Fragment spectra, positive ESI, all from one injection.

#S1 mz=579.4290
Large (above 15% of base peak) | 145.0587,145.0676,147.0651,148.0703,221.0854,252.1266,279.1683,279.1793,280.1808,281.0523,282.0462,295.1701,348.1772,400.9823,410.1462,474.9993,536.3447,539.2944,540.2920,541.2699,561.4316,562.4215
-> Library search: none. Formula: undetermined. Eluted at 381 s.

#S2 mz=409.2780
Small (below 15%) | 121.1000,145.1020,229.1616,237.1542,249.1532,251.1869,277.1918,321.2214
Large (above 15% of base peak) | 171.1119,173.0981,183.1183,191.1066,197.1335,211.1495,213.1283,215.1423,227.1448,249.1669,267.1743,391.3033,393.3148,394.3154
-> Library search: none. Formula: undetermined. Fragments with one fitting formula: 145.1020 C11H13+. Eluted at 387 s.

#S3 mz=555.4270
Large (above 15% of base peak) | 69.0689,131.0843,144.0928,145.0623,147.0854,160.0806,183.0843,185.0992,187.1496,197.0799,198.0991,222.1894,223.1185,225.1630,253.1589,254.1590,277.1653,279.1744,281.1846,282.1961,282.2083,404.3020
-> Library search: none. Formula: undetermined. Eluted at 388 s.

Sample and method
MS platform: Xevo TQ MS
Sample metadata: run type: pooled QC
Data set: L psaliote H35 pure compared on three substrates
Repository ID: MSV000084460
